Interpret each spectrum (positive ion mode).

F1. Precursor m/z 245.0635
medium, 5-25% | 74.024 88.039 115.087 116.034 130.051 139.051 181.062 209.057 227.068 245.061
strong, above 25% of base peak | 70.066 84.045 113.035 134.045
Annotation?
By mass alone: 139.051 C6H7N2O2+, 116.034 C4H6NO3+, 113.035 C4H5N2O2+, 88.039 C3H6NO2+, 84.045 C4H6NO+, 74.024 C2H4NO2+, 70.066 C4H8N+. Observed at 0.3 min.

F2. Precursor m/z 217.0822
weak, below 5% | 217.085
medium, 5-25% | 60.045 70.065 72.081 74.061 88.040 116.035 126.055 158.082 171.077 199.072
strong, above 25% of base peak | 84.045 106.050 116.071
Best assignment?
[M+H]+ of C8H12N2O5; a weak lead is O=C1CCC(C(=O)NC(CO)C(=O)O)N1 or something close to it. Observed at 0.3 min.
Assigned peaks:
  m/z 60.045 C2H6NO+
  m/z 70.065 C4H8N+
  m/z 72.081 C4H10N+
  m/z 74.061 C3H8NO+
  m/z 84.045 C4H6NO+
  m/z 88.040 C3H6NO2+
  m/z 106.050 C3H8NO3+
  m/z 116.035 C4H6NO3+
  m/z 116.071 C5H10NO2+
  m/z 126.055 C6H8NO2+ (loss of C2H5NO3)
  m/z 158.082 C7H12NO3+ (loss of CHNO2)
  m/z 171.077 C7H11N2O3+ (loss of CH2O2)
  m/z 199.072 C8H11N2O4+ (loss of H2O)
  m/z 217.085 precursor
Possible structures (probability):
  O=C1CCC(C(=O)NC(CO)C(=O)O)N1 as [M+H]+ 55%
  H-glu-ser-oh, NC(CCC(=O)O)C(=O)NC(CO)C(=O)O as [M+H-H2O]+ 9%
  something else 36%

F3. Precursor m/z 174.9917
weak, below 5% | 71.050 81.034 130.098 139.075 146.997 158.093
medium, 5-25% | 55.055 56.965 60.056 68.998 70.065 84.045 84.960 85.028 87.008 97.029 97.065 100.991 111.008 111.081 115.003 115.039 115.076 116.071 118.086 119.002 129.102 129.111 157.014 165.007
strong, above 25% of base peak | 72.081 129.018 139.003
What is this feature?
Likely calcium adduct ion: CaC4H7O5+. A better scan would help confirm this. Observed at 0.3 min.

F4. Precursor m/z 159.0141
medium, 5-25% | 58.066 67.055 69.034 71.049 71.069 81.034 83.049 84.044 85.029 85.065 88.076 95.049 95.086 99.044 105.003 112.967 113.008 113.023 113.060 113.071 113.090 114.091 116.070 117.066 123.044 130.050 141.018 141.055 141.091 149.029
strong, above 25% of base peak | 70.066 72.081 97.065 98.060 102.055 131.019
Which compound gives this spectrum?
Mass differences fit CO to 131.019. By mass alone: 113.023 C5H5O3+. Observed at 0.3 min.

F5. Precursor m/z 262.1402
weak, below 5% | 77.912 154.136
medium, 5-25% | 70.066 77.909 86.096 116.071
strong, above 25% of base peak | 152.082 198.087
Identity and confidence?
Candidate ion formulas, none certain: C10H20N3O5+ 0.56. Top candidate: [M+H]+ of C10H19N3O5. Assuming C10H20N3O5+: assigned ions: 198.087 C8H12N3O3+, 152.082 C7H10N3O+, 116.071 C5H10NO2+, 86.096 C5H12N+, 70.066 C4H8N+. Observed at 0.4 min.

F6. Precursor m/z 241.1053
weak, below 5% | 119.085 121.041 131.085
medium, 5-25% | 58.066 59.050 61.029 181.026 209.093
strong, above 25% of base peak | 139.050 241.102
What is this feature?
By mass alone: 119.085 C9H11+, 61.029 C2H5O2+, 59.050 C3H7O+, 58.066 C3H8N+. Observed at 0.4 min.

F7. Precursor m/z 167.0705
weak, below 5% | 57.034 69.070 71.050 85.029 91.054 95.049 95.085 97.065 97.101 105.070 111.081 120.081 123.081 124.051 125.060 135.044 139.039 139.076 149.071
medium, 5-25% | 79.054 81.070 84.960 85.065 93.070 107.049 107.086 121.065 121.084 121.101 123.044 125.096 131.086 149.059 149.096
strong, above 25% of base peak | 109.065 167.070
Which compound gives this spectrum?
Likely formula C9H10O3 ([M+H]+, ion C9H11O3+). Observed at 0.4 min.
Assigned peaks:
  m/z 57.034 C3H5O+
  m/z 69.070 C5H9+ (loss of C4H2O3)
  m/z 71.050 C4H7O+ (loss of C5H4O2)
  m/z 79.054 C6H7+ (loss of C3H4O3)
  m/z 81.070 C6H9+ (loss of C3H2O3)
  m/z 85.029 C4H5O2+ (loss of C5H6O)
  m/z 85.065 C5H9O+ (loss of C4H2O2)
  m/z 91.054 C7H7+ (loss of C2H4O3)
  m/z 93.070 C7H9+ (loss of C2H2O3)
  m/z 95.049 C6H7O+ (loss of C3H4O2)
  m/z 95.085 C7H11+ (loss of C2O3)
  m/z 97.065 C6H9O+ (loss of C3H2O2)
  m/z 105.070 C8H9+ (loss of CH2O3)
  m/z 107.049 C7H7O+ (loss of C2H4O2)
  m/z 109.065 C7H9O+ (loss of C2H2O2)
  m/z 111.081 C7H11O+ (loss of C2O2)
  m/z 121.065 C8H9O+ (loss of CH2O2)
  m/z 123.044 C7H7O2+ (loss of C2H4O)
  m/z 123.081 C8H11O+ (loss of CO2)
  m/z 124.051 C7H8O2+•
  m/z 125.060 C7H9O2+ (loss of C2H2O)
  m/z 135.044 C8H7O2+ (loss of CH4O)
  m/z 139.039 C7H7O3+ (loss of C2H4)
  m/z 139.076 C8H11O2+ (loss of CO)
  m/z 149.059 C9H9O2+ (loss of H2O)
  m/z 167.070 precursor

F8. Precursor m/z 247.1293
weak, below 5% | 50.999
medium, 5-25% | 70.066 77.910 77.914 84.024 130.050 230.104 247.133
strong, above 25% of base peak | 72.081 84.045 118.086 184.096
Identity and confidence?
Tentatively gamma-glutamylvaline, CC(C)C(NC(=O)CCC(N)C(=O)O)C(=O)O (C10H18N2O5, [M+H]+). Likely class: Carboxylic acids and derivatives. Observed at 0.4 min.
Assigned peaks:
  m/z 70.066 C4H8N+
  m/z 72.081 C4H10N+
  m/z 84.045 C4H6NO+
  m/z 118.086 C5H12NO2+
  m/z 130.050 C5H8NO3+
  m/z 184.096 C9H14NO3+ (loss of CH5NO2)
Possible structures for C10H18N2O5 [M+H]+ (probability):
  gamma-glutamylvaline, CC(C)C(NC(=O)CCC(N)C(=O)O)C(=O)O 70%
  2-amino-5-[[(1S)-1-carboxybutyl]amino]-5-oxopentanoic acid, CCCC(NC(=O)CCC(N)C(=O)O)C(=O)O 4%
  something else 26%

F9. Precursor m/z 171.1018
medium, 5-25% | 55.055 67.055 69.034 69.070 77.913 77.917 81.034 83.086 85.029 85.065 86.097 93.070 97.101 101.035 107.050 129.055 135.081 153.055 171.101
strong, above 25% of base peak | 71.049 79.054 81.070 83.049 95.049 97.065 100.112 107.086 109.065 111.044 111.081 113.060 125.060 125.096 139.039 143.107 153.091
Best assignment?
Likely formula C9H14O3 ([M+H]+, ion C9H15O3+). Observed at 0.4 min.
Assigned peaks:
  m/z 55.055 C4H7+
  m/z 67.055 C5H7+
  m/z 69.034 C4H5O+
  m/z 69.070 C5H9+
  m/z 71.049 C4H7O+
  m/z 79.054 C6H7+ (loss of C3H8O3)
  m/z 81.034 C5H5O+ (loss of C4H10O2)
  m/z 81.070 C6H9+ (loss of C3H6O3)
  m/z 83.049 C5H7O+ (loss of C4H8O2)
  m/z 83.086 C6H11+ (loss of C3H4O3)
  m/z 85.029 C4H5O2+ (loss of C5H10O)
  m/z 85.065 C5H9O+ (loss of C4H6O2)
  m/z 93.070 C7H9+ (loss of C2H6O3)
  m/z 95.049 C6H7O+ (loss of C3H8O2)
  m/z 97.065 C6H9O+ (loss of C3H6O2)
  m/z 97.101 C7H13+ (loss of C2H2O3)
  m/z 107.050 C7H7O+ (loss of C2H8O2)
  m/z 107.086 C8H11+ (loss of CH2O2 + H2O)
  m/z 109.065 C7H9O+ (loss of C2H6O2)
  m/z 111.044 C6H7O2+ (loss of C3H8O)
  m/z 111.081 C7H11O+ (loss of C2H4O2)
  m/z 113.060 C6H9O2+ (loss of C3H6O)
  m/z 125.060 C7H9O2+ (loss of C2H6O)
  m/z 125.096 C8H13O+ (loss of CH2O2)
  m/z 129.055 C6H9O3+ (loss of C3H6)
  m/z 135.081 C9H11O+ (loss of 2 H2O)
  m/z 143.107 C8H15O2+ (loss of CO)
  m/z 153.091 C9H13O2+ (loss of H2O)
  m/z 171.101 precursor

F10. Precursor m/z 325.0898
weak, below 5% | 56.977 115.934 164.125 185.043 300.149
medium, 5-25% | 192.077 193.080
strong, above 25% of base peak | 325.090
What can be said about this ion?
Ion formula C13H18NaO8+; adduct and structure open. This ion alone may not settle the call. Observed at 0.5 min.

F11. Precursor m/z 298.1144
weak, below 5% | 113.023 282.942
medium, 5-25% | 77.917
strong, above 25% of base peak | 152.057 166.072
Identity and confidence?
Candidate ion formulas, none certain: C11H16N5O5+ 0.28. Mass differences fit C5H8O4 to 166.072, C6H10O4 to 152.057. By mass alone: 166.072 C6H8N5O+. Observed at 0.5 min.

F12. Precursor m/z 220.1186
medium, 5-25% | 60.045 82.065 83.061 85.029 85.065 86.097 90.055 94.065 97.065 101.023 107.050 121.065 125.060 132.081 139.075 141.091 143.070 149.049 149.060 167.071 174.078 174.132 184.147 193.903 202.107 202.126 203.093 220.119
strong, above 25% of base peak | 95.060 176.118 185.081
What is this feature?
Mass differences fit H2O + NH3 to 185.081. By mass alone: 174.078 C8H8N5+, 143.070 C7H11O3+, 141.091 C8H13O2+, 101.023 C4H5O3+, 97.065 C6H9O+, 95.060 C5H7N2+, 90.055 C3H8NO2+, 86.097 C5H12N+, 85.065 C5H9O+, 85.029 C4H5O2+, 83.061 C4H7N2+, 82.065 C5H8N+, 60.045 C2H6NO+. Observed at 0.5 min.

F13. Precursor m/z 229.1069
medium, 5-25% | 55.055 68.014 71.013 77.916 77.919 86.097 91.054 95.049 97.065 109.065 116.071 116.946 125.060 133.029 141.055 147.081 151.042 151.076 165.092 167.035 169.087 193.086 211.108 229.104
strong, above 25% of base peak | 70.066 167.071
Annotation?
Mass differences fit C2H4O2 to 169.087, CH2O2 + H2O to 165.092. By mass alone: 169.087 C9H13O3+, 167.071 C9H11O3+, 141.055 C7H9O3+, 125.060 C7H9O2+, 109.065 C7H9O+, 95.049 C6H7O+, 91.054 C7H7+, 86.097 C5H12N+, 70.066 C4H8N+. Observed at 0.5 min.

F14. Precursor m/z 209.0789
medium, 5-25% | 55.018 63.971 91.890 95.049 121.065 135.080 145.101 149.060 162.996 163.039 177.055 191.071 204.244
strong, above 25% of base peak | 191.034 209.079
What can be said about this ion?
Ion formula C9H14NaO4+; adduct and structure open. This ion alone may not settle the call. Observed at 0.6 min.

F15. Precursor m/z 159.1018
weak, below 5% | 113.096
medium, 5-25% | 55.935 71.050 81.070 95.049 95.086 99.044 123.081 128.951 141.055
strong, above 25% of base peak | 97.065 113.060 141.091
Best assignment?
Ion formula C8H15O3+; adduct and structure open. A better scan would help confirm this. Observed at 0.7 min.
Assigned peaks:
  m/z 71.050 C4H7O+ (loss of C4H8O2)
  m/z 81.070 C6H9+ (loss of C2H6O3)
  m/z 95.049 C6H7O+ (loss of C2H8O2)
  m/z 95.086 C7H11+ (loss of CH2O2 + H2O)
  m/z 97.065 C6H9O+ (loss of C2H6O2)
  m/z 99.044 C5H7O2+ (loss of C3H8O)
  m/z 113.060 C6H9O2+ (loss of C2H6O)
  m/z 113.096 C7H13O+ (loss of CH2O2)
  m/z 123.081 C8H11O+ (loss of 2 H2O)
  m/z 141.091 C8H13O2+ (loss of H2O)

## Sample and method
Source: Homo sapiens
Acquired on: Q Exactive
Study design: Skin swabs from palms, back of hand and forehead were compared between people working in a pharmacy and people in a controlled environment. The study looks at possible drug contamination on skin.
Material: skin swab
Title: Pharm vs Control Skin study
